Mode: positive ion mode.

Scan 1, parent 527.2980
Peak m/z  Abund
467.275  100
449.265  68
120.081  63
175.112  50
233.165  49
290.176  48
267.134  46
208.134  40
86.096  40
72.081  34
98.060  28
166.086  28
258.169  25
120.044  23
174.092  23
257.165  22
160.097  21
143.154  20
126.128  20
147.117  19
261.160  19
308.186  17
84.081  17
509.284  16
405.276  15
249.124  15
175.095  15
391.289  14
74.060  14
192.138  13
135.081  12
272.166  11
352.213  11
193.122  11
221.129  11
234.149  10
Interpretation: Fragments with one fitting formula: 160.097 C7H14NO3+, 147.117 C11H15+, 143.154 C8H19N2+, 135.081 C9H11O+, 126.128 C8H16N+, 120.081 C8H10N+, 98.060 C5H8NO+, 86.096 C5H12N+, 84.081 C5H10N+, 74.060 C3H8NO+, 72.081 C4H10N+. Ranked ion formulas (unconfirmed): C26H43N2O9+ (score 0.38, explains 96%); C27H39N6O5+ (score 0.10, explains 100%). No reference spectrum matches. Elutes at 6.0 min.

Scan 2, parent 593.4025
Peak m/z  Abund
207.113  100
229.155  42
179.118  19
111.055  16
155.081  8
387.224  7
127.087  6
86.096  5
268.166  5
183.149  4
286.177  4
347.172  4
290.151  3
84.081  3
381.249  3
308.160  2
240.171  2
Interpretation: Fragments with one fitting formula: 155.081 C7H11N2O2+, 127.087 C6H11N2O+, 111.055 C5H7N2O+, 86.096 C5H12N+. Ranked ion formulas (unconfirmed): C30H53N6O6+ (score 0.43, explains 100%). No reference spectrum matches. Elutes at 6.0 min.

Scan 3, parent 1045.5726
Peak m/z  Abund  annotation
478.262  100
335.237  98
496.272  90
460.252  81  C26H38NO4S+
514.282  56
497.275  47
479.265  32
336.240  26
515.286  24
461.255  23
532.294  21
353.247  19
317.227  18
126.022  13  C2H8NO3S+
253.159  12
1028.560  11
255.211  10  C19H27+
227.143  10  C16H19O+
378.174  9  C20H28NO4S+
354.250  7
307.243  6
318.230  5
253.195  5  C19H25+
208.064  4  C7H14NO4S+
235.148  4
352.157  4
209.132  3
371.259  3
211.148  3
199.148  3
197.131  3
392.191  2
498.272  2
732.462  2
225.164  2
254.161  2
Interpretation: Best ion formula, uncertain: C52H89N2O15S2+. Another ion of the same compound would help confirm this. Estimated probability 0.73. Elutes at 6.0 min.

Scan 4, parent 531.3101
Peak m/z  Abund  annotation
336.240  100  C19H32N2O3+•
335.237  52
479.265  39
461.254  34
126.022  31  C2H8NO3S+
497.275  31
354.251  29  C19H34N2O4+•
318.230  27  C19H30N2O2+•
255.211  27  C19H27+
253.159  14
317.226  13
460.251  13  C26H38NO4S+ (H9NO3 lost)
228.146  13
227.143  13  C16H19O+
254.162  12  C13H22N2O3+•
253.195  12  C19H25+
353.247  10
208.064  10  C7H14NO4S+
478.261  10  C26H40NO5S+ (2 H2O + NH3 lost)
199.148  8  C15H19+
515.286  7
379.177  6  C17H31O7S+
209.132  6
236.151  6
235.148  6
211.148  5  C16H19+
307.242  5
372.261  5
200.151  4
159.116  4  C12H15+
210.136  4
196.027  4
197.132  4
271.206  3
225.127  3
378.174  3
Interpretation: Ion C26H47N2O7S+, likely [M+NH4]+ of C26H43NO7S; structure open. Class: Steroids and steroid derivatives. Estimated probability 0.82. Elutes at 6.0 min.
Chance of each structure for C26H43NO7S [M+NH4]+: 7-oxo-taurodeoxycholate, CC(CCC(=O)NCCS(=O)(=O)O)C1CCC2C3C(=O)CC4CC(O)CCC4(C)C3CC(O)C12C, p=0.33; not listed, p=0.67

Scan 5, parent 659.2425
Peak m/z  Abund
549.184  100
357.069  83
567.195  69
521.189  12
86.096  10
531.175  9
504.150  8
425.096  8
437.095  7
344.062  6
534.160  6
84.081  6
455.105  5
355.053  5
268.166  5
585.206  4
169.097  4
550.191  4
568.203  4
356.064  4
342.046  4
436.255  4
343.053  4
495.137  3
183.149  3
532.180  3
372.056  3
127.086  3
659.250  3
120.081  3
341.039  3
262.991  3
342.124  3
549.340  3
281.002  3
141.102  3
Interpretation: Fragments with one fitting formula: 86.096 C5H12N+, 84.081 C5H10N+. No confident formula. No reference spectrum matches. Elutes at 6.0 min.

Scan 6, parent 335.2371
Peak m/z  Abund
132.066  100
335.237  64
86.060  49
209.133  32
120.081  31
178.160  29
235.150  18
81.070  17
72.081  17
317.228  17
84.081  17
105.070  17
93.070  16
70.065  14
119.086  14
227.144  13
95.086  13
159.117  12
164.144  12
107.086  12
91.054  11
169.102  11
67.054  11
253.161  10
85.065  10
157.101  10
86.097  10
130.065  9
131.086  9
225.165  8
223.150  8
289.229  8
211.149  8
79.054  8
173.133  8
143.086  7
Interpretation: Fragments with one fitting formula: 173.133 C13H17+, 169.102 C13H13+, 159.117 C12H15+, 157.101 C12H13+, 143.086 C11H11+, 132.066 C5H10NO3+, 131.086 C10H11+, 130.065 C9H8N+, 120.081 C8H10N+, 119.086 C9H11+, 107.086 C8H11+, 105.070 C8H9+, 95.086 C7H11+, 93.070 C7H9+, 91.054 C7H7+, 86.097 C5H12N+, 86.060 C4H8NO+, 85.065 C5H9O+, 84.081 C5H10N+, 81.070 C6H9+, 79.054 C6H7+, 72.081 C4H10N+, 70.065 C4H8N+, 67.054 C5H7+. No confident formula. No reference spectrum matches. Elutes at 6.0 min.

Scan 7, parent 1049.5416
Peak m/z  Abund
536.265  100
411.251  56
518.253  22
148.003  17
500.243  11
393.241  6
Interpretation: Composition C52H86N2NaO14S2+; not identified further. Class: Steroids and steroid derivatives. Estimated probability 0.91. Elutes at 6.0 min.

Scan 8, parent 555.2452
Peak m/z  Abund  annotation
84.081  100  C5H10N+
419.229  85  C21H31N4O5+
72.081  50  C4H10N+
264.134  49  C13H18N3O3+
265.155  37  C14H21N2O3+
236.139  34  C12H18N3O2+
374.207  31  C20H28N3O4+
248.128  31  C14H18NO3+
129.102  28  C6H13N2O+
237.142  24
291.134  23  C15H19N2O4+
265.134  20  C17H17N2O+
273.123  18  C15H17N2O3+
274.107  15  C15H16NO4+
555.245  13  precursor
246.112  9  C14H16NO3+
137.023  9  C7H5O3+
244.097  9  C14H14NO3+
339.243  9  C22H31N2O+
303.134  9  C16H19N2O4+
207.113  9  C11H15N2O2+
293.133  8  C23H17+
292.129  7  C14H18N3O4+
247.144  7  C14H19N2O2+
208.116  7
362.190  6  C27H24N+
179.118  6  C10H15N2O+
127.086  5  C6H11N2O+
150.128  5  C10H16N+
86.096  5  C5H12N+
189.087  5  C7H13N2O4+
256.097  5  C15H14NO3+
128.070  4  C6H10NO2+
263.139  4  C14H19N2O3+
390.185  4
230.118  4  C14H16NO2+
Interpretation: Best ion formula, uncertain: C28H35N4O8+. Another ion of the same compound would help confirm this. Estimated probability 0.52. Elutes at 6.0 min.

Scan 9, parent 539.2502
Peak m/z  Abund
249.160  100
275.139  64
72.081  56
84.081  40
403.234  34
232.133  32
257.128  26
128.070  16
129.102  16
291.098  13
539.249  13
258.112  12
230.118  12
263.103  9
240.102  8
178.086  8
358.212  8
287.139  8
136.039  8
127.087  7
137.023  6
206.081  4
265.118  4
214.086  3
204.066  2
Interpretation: Fragments with one fitting formula: 129.102 C6H13N2O+, 128.070 C6H10NO2+, 127.087 C6H11N2O+, 84.081 C5H10N+, 72.081 C4H10N+. Ranked ion formulas (unconfirmed): C28H35N4O7+ (score 0.37, explains 100%). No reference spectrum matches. Elutes at 6.1 min.

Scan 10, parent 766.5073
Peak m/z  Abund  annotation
766.507  100  precursor
522.329  89  C26H44N5O6+
653.424  72  C32H57N6O8+
635.413  68  C32H55N6O7+
183.149  66  C10H19N2O+
409.246  65
211.144  40  C11H19N2O2+
494.334  33
296.161  30
294.182  26  C15H24N3O3+
391.235  25  C20H31N4O4+
504.319  23
381.250  22  C19H33N4O4+
278.151  19  C14H20N3O3+
86.096  19  C5H12N+
181.097  19  C9H13N2O2+
556.372  19  C27H50N5O7+
312.193  18
365.219  18
607.418  17  C31H55N6O6+
425.277  17  C21H37N4O5+
98.060  13  C5H8NO+
199.108  12  C9H15N2O3+
397.282  9  C20H37N4O4+
126.055  9  C6H8NO2+
251.212  9  C15H27N2O+
337.224  9  C17H29N4O3+
252.134  8  C12H18N3O3+
171.113  7  C8H15N2O2+
199.181  7  C11H23N2O+
268.166  6  C13H22N3O3+
245.186  6  C12H25N2O3+
308.198  6  C16H26N3O3+
748.490  5
703.411  5
195.113  5  C10H15N2O2+
Interpretation: Ion C38H68N7O9+, likely [M+H]+ of C38H67N7O9; structure open. Estimated probability 0.79. Elutes at 6.1 min.

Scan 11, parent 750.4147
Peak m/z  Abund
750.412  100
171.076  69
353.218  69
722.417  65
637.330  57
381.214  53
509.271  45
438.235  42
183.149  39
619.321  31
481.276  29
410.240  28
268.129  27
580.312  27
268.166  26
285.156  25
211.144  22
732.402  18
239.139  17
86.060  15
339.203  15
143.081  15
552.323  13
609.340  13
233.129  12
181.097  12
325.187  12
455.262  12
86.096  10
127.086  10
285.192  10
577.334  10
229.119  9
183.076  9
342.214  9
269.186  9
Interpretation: Fragments with one fitting formula: 171.076 C7H11N2O3+, 143.081 C6H11N2O2+, 86.096 C5H12N+, 86.060 C4H8NO+. No confident formula. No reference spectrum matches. Elutes at 6.1 min.

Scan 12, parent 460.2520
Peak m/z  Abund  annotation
335.238  100  C24H31O+
84.081  63  C5H10N+
317.228  44  C24H29+
126.022  43  C2H8NO3S+
86.096  42  C5H12N+
227.144  35  C16H19O+
129.102  34
70.065  31  C4H8N+
235.149  31  C18H19+
253.159  30  C18H21O+
460.258  26
137.023  26  C7H5O3+
72.081  24  C4H10N+
199.148  21  C15H19+
186.149  20  C10H20NO2+
208.064  20  C7H14NO4S+
367.229  17  C21H35O3S+ (C5H3NO lost)
209.132  17  C16H17+
349.218  17
331.206  15  C24H27O+
225.165  15  C17H21+
197.133  13  C15H17+
183.117  13  C14H15+
120.081  13  C8H10N+
130.086  13  C6H12NO2+
214.181  13  C12H24NO2+
157.101  12  C12H13+
147.114  12
342.247  11
121.101  11  C9H13+
158.082  10  C7H12NO3+
185.133  10  C14H17+
85.084  10
132.102  10  C6H14NO2+
223.149  9  C17H19+
159.117  9  C12H15+
Interpretation: Best ion formula, uncertain: C26H38NO4S+. May be an in-source fragment. Estimated probability 0.62. Elutes at 6.1 min.

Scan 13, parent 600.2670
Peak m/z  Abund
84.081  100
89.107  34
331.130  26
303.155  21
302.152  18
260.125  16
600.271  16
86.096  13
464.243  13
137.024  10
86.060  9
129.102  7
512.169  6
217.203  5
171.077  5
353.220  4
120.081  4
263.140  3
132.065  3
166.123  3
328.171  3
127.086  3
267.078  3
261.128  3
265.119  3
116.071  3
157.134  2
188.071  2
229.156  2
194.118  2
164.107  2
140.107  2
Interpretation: Fragments with one fitting formula: 129.102 C6H13N2O+, 89.107 C4H13N2+, 86.096 C5H12N+, 86.060 C4H8NO+, 84.081 C5H10N+. Ranked ion formulas (unconfirmed): C29H38N5O9+ (score 0.09, explains 96%). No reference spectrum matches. Elutes at 6.1 min.

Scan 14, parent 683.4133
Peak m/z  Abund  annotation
183.150  100  C10H19N2O+
229.155  97  C11H21N2O3+
570.331  86
308.198  82  C18H28O4+•
86.096  76  C5H12N+
211.145  72  C11H19N2O2+
263.140  55  C14H19N2O3+
421.283  52
455.268  47  C27H37NO5+•
683.409  37  precursor
84.081  36  C5H10N+
473.278  32
427.272  31
120.081  31  C8H10N+
342.182  30  C19H24N3O3+
98.060  28  C5H8NO+
393.289  22
217.134  20  C13H17N2O+
126.055  20  C6H8NO2+
195.113  18  C10H15N2O2+
137.023  16  C7H5O3+
129.102  15  C6H13N2O+
508.275  14  C24H38N5O7+
171.077  14  C7H11N2O3+
316.229  12
245.129  10  C14H17N2O2+
209.129  10  C11H17N2O2+
159.092  9  C10H11N2+
376.223  9  C20H30N3O4+
127.087  9  C6H11N2O+
86.060  9  C4H8NO+
266.128  8
405.254  8  C26H33N2O2+
314.186  8  C18H24N3O2+
102.055  7  C4H8NO2+
353.218  7  C17H29N4O4+
Interpretation: Ion C36H55N6O7+, likely [M+H]+ of C36H54N6O7; structure open. A better scan would help confirm this. Estimated probability 0.86. Elutes at 6.1 min.

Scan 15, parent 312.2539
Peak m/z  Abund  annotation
186.149  100  C10H20NO2+
140.144  56  C9H18N+
86.096  49  C5H12N+
109.101  22  C8H13+
81.070  16  C6H9+
133.032  15
107.086  15  C8H11+
93.070  12  C7H9+
130.086  10  C6H12NO2+
121.101  10  C9H13+
67.054  10  C5H7+
95.086  10  C7H11+
136.112  9  C9H14N+
132.102  9  C6H14NO2+
84.081  9  C5H10N+
180.175  8  C12H22N+
69.070  8  C5H9+
150.128  7  C10H16N+
88.039  7  C3H6NO2+
178.159  6  C12H20N+
163.148  6  C12H19+
79.054  6  C6H7+
123.117  6  C9H15+
98.060  5  C5H8NO+
179.167  4
97.101  3
111.080  3
248.238  3
125.096  3
83.086  3
83.049  3
87.026  3
97.065  3
181.159  3
61.011  3
135.117  2
Interpretation: Ion C18H34NO3+, likely [M+H]+ of C18H33NO3; structure open. Class: Carboxylic acids and derivatives. Estimated probability 0.82. Elutes at 6.1 min.

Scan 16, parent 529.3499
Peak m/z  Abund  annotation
86.096  100  C5H12N+
189.087  94  C7H13N2O4+
226.135  83  C14H16N3+
529.351  46  precursor
344.223  41  C21H30NO3+
166.123  33  C10H16NO+
86.060  28  C4H8NO+
194.118  23  C11H16NO2+
243.161  23  C14H19N4+
244.145  21  C14H18N3O+
72.081  18  C4H10N+
184.112  14  C13H14N+
84.081  14  C5H10N+
202.123  12  C13H16NO+
511.341  12  C28H43N6O3+ (H2O lost)
120.081  12  C8H10N+
284.142  10  C18H20O3+•
137.024  10  C7H5O3+
159.092  9  C10H11N2+
125.071  9  C6H9N2O+
242.118  8  C15H16NO2+
209.108  8  C14H13N2+
256.145  7  C15H18N3O+
132.065  7  C5H10NO3+
201.139  7  C13H17N2+
227.118  6  C14H15N2O+
128.107  6  C7H14NO+
326.213  6  C21H28NO2+
285.144  6
252.099  6
229.156  6
185.097  5  C13H13O+
130.065  5  C9H8N+
138.127  4
129.103  4
181.077  4
Interpretation: Ion C28H45N6O4+, likely [M+H]+ of C28H44N6O4; structure open. Estimated probability 0.74. Elutes at 6.1 min.

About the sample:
Organism: Burkholderia
Instrument: Orbitrap ID-X
Sample: method: Orbitrap ID-X LC-MS/MS; extract: butanol; medium: 2S4G
Dataset: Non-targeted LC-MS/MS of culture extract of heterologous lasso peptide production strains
